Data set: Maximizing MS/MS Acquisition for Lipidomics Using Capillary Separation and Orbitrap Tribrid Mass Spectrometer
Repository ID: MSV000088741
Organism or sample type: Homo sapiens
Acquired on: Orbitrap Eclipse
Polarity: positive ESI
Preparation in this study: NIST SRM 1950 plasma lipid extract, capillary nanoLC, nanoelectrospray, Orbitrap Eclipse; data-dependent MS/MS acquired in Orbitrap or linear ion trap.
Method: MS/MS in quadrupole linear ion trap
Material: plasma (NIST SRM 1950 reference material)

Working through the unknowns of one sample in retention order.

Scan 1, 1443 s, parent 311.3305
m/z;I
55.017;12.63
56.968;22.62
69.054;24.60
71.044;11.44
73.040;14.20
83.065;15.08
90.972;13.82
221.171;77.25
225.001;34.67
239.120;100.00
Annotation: Formula: undetermined. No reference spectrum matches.

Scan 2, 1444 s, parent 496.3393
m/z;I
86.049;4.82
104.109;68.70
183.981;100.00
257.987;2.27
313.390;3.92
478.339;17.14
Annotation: Tentative composition C24H51NO7P+.

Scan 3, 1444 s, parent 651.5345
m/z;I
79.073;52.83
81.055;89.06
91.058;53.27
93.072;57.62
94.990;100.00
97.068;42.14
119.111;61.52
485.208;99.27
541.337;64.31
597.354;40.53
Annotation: Tentative composition C43H71O4+. Much of the strong signal is not assigned to this ion.

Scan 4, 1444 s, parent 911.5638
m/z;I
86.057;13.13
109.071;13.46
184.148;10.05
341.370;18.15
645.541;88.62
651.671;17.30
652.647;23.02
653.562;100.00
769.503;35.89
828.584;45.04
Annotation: [M+H]+ of PI 40:6, C49H83O13P. A better scan would help confirm this.
Peak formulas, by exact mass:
  645.541: C41H73O5+

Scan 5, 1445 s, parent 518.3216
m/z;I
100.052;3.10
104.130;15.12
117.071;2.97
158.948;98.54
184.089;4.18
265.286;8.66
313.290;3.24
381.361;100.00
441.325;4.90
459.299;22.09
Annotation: Tentative composition C24H50NNaO7P+. Another ion of the same compound would help confirm this.

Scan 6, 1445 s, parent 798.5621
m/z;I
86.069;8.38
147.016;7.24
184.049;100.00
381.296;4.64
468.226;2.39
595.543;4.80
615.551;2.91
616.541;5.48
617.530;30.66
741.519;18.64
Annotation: Probably PC 34:1;O, C42H82NO9P, as [M+Na]+. Another ion of the same compound would help confirm this.
Peak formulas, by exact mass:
  381.296: C21H42NaO4+

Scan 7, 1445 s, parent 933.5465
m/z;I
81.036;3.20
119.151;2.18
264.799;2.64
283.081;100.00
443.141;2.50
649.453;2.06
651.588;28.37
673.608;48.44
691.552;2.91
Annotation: A weak lead: PI 40:6, C49H83O13P, [M+Na]+. A better scan would help confirm this.
Peak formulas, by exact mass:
  283.081: C13H15O7+

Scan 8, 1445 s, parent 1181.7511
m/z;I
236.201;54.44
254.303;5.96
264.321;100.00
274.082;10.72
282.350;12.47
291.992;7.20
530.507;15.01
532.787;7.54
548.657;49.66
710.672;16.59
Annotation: Tentative composition C59H109N2O21+. Much of the strong signal is not assigned to this ion.

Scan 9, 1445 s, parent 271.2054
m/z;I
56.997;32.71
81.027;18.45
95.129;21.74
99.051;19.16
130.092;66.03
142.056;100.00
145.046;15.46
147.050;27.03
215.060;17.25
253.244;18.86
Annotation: Formula: undetermined. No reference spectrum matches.

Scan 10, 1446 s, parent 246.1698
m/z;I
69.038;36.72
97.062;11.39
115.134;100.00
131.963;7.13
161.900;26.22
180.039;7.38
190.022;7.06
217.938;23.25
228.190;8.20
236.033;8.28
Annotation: Tentative composition C12H24NO4+.

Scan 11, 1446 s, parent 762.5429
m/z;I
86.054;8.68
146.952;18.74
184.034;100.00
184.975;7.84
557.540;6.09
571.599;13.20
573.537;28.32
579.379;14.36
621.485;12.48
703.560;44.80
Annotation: Tentative composition C44H77NO7P+. Much of the strong signal is not assigned to this ion.

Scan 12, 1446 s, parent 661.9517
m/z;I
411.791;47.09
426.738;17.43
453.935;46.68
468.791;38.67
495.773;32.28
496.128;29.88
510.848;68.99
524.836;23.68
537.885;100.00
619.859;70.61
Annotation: Likely inorganic or metal-containing ion.

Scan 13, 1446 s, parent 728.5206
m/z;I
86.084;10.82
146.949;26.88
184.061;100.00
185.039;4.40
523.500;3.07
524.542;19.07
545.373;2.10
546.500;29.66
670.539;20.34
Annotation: A weak lead: PC 30:0, C38H76NO8P, [M+Na]+. Another ion of the same compound would help confirm this.

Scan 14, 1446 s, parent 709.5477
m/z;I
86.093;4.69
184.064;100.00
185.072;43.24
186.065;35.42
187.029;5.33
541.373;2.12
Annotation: Tentative formulas, best first: C37H78N2O8P+ 0.19. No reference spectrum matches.

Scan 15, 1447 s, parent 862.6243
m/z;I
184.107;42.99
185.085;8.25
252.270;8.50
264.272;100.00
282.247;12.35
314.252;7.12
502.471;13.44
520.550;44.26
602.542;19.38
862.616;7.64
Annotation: Tentative composition C46H88NO13+. Much of the strong signal is not assigned to this ion.
